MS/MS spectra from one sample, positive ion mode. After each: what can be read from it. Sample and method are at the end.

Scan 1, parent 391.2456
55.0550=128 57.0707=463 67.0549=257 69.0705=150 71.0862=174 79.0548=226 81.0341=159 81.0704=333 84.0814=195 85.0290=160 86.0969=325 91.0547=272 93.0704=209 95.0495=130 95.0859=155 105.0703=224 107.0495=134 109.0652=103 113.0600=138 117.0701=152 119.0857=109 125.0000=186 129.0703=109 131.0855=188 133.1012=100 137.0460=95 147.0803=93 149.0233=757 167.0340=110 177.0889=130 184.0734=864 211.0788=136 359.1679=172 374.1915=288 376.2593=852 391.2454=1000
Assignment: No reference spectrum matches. No confident formula. Fragments with one fitting formula: 133.1012 C10H13+, 131.0855 C10H11+, 129.0703 C10H9+, 119.0857 C9H11+, 117.0701 C9H9+, 113.0600 C6H9O2+, 109.0652 C7H9O+, 107.0495 C7H7O+, 105.0703 C8H9+, 95.0859 C7H11+, 95.0495 C6H7O+, 93.0704 C7H9+, 91.0547 C7H7+, 86.0969 C5H12N+, 85.0290 C4H5O2+, 84.0814 C5H10N+, 81.0704 C6H9+, 81.0341 C5H5O+, 79.0548 C6H7+, 71.0862 C5H11+, 69.0705 C5H9+, 67.0549 C5H7+, 57.0707 C4H9+, 55.0550 C4H7+. Possible markers: 91.0547 (benzyl or tropylium), 84.0814 (lysine or pipecolate immonium). tR 165 s.

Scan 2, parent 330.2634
55.0550=715(C4H7+) 57.0707=131(C4H9+) 67.0549=577(C5H7+) 69.0342=122(C4H5O+) 69.0705=298(C5H9+) 71.0862=384(C5H11+) 79.0547=374(C6H7+) 81.0705=470(C6H9+) 83.0860=510(C6H11+) 87.0444=139(C4H7O2+) 88.0761=126 91.0547=292(C7H7+) 93.0703=346(C7H9+) 95.0860=347(C7H11+) 97.1016=943(C7H13+) 98.9846=1000 99.0808=232(C6H11O+) 105.0703=216(C8H9+) 107.0859=332(C8H11+) 109.1014=175(C8H13+) 117.0704=160(C9H9+) 119.0858=128(C9H11+) 125.0963=767(C8H13O+) 129.0699=137(C10H9+) 131.0856=127(C10H11+) 137.0458=265 151.1117=205(C10H15O+) 161.1330=126(C12H17+) 171.1016=594(C9H15O3+) 179.1430=161(C12H19O+) 184.0740=121 189.1122=848(C9H17O4+) 190.1158=127 277.2159=938(C18H29O2+ loss of 2 H2O + NH3) 278.2196=183 295.2263=390(C18H31O3+ loss of H2O + NH3)
Assignment: C18H36NO4+; most likely C18H32O4 as [M+NH4]+. No structure assigned. Estimated probability 0.89. tR 164 s.

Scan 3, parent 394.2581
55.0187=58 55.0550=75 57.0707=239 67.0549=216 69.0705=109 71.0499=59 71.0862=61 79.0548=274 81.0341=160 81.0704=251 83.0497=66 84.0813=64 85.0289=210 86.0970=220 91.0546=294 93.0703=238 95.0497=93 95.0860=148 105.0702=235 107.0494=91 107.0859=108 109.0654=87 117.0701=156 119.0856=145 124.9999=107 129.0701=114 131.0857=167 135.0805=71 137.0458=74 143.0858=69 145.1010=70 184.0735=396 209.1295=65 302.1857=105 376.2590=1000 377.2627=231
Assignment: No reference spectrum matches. No confident formula. Fragments with one fitting formula: 145.1010 C11H13+, 143.0858 C11H11+, 131.0857 C10H11+, 129.0701 C10H9+, 119.0856 C9H11+, 117.0701 C9H9+, 109.0654 C7H9O+, 107.0859 C8H11+, 107.0494 C7H7O+, 105.0702 C8H9+, 95.0860 C7H11+, 95.0497 C6H7O+, 93.0703 C7H9+, 91.0546 C7H7+, 86.0970 C5H12N+, 85.0289 C4H5O2+, 84.0813 C5H10N+, 83.0497 C5H7O+, 81.0704 C6H9+, 81.0341 C5H5O+, 79.0548 C6H7+, 71.0862 C5H11+, 71.0499 C4H7O+, 69.0705 C5H9+, 67.0549 C5H7+, 57.0707 C4H9+, 55.0550 C4H7+, 55.0187 C3H3O+. Possible markers: 91.0546 (benzyl or tropylium). tR 165 s.

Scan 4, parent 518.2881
60.0815=109(C3H10N+) 67.0549=40(C5H7+) 71.0736=35 79.0548=30 81.0704=34 86.0969=398(C5H12N+) 87.1002=21 91.0546=25 93.0704=34 95.0859=29 98.9846=43(H4O4P+) 104.1073=438(C5H14NO+) 105.0702=21 105.1106=20 125.0000=245(C2H6O4P+) 184.0734=1000(C5H15NO4P+) 185.0770=46 500.3179=26
Assignment: Best ion formula, uncertain: C25H45NO8P+. Another ion of the same compound would help confirm this. Estimated probability 0.52. tR 165 s.

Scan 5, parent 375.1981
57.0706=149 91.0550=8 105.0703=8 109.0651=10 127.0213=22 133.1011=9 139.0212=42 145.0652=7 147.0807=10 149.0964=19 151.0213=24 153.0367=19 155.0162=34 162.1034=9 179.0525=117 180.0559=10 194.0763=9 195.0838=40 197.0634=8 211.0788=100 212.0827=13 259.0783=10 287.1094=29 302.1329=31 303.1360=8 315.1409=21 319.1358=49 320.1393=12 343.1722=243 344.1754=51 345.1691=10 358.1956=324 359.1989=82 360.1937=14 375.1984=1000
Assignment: Reads as iron adduct ion (FeC18H38NOCl+). Estimated probability 0.62. tR 166 s.

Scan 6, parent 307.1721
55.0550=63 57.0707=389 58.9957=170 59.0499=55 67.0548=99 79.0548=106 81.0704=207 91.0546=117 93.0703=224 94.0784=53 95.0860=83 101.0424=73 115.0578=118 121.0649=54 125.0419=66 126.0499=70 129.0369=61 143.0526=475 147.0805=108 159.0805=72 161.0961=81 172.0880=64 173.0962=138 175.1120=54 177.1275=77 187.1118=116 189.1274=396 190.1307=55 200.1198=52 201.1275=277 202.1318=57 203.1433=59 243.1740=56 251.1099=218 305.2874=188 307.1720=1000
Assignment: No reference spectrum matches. Ranked ion formulas (unconfirmed): C18H27O2S+ (score 0.80, explains 95%). If C18H27O2S+: fragments: 251.1099 C14H19O2S+, 243.1740 C17H23O+, 203.1433 C14H19O+, 201.1275 C14H17O+, 189.1274 C13H17O+, 187.1118 C13H15O+, 177.1275 C12H17O+, 175.1120 C12H15O+, 173.0962 C12H13O+, 161.0961 C11H13O+, 159.0805 C11H11O+, 147.0805 C10H11O+, 143.0526 C7H11OS+, 129.0369 C6H9OS+, 125.0419 C7H9S+, 121.0649 C8H9O+, 115.0578 C6H11S+, 101.0424 C5H9S+, 95.0860 C7H11+, 93.0703 C7H9+, 91.0546 C7H7+, 81.0704 C6H9+, 79.0548 C6H7+, 67.0548 C5H7+, 59.0499 C3H7O+, 58.9957 C2H3S+, 57.0707 C4H9+, 55.0550 C4H7+. Precursor loses C4H8 to 251.1099. tR 163 s.

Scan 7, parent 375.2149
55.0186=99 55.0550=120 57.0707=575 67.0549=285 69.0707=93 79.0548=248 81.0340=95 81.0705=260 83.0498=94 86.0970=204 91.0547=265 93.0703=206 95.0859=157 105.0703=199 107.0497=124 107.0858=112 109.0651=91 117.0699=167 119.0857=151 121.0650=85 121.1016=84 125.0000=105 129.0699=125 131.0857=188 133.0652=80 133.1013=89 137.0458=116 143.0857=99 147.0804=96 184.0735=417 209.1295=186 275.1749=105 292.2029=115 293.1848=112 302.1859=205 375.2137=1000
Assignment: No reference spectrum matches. No confident formula. Fragments with one fitting formula: 143.0857 C11H11+, 133.1013 C10H13+, 131.0857 C10H11+, 129.0699 C10H9+, 121.1016 C9H13+, 119.0857 C9H11+, 117.0699 C9H9+, 109.0651 C7H9O+, 107.0858 C8H11+, 107.0497 C7H7O+, 105.0703 C8H9+, 95.0859 C7H11+, 93.0703 C7H9+, 91.0547 C7H7+, 86.0970 C5H12N+, 83.0498 C5H7O+, 81.0705 C6H9+, 81.0340 C5H5O+, 79.0548 C6H7+, 69.0707 C5H9+, 67.0549 C5H7+, 57.0707 C4H9+, 55.0550 C4H7+, 55.0186 C3H3O+. Possible markers: 91.0547 (benzyl or tropylium). tR 164 s.

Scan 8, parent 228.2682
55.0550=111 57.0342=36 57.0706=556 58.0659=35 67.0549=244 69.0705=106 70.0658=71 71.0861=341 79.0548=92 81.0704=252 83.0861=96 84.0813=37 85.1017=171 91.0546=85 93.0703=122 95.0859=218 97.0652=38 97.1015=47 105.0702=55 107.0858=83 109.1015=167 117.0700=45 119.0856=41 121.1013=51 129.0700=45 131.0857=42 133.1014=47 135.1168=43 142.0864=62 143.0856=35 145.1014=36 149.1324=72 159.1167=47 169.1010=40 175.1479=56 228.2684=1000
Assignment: C15H34N+; most likely C15H30 as [M+NH4]+. No structure assigned. tR 167 s.

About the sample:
Organism: Mus musculus
Mass spectrometer: Q Exactive
Study design: Untargeted LC-MS of mouse heart slices, examined for carnitine-related metabolites in positive mode. Slices were extracted with different solvent schemes, and vehicle and carnitine-treated slices plus blanks and pooled QC were run.
Latitude and longitude as deposited: 35.19 N, 97.44 W
Extract: methanol-water (1:1)
Material: heart slices
Method: C8 column, positive mode, Q Exactive
Project: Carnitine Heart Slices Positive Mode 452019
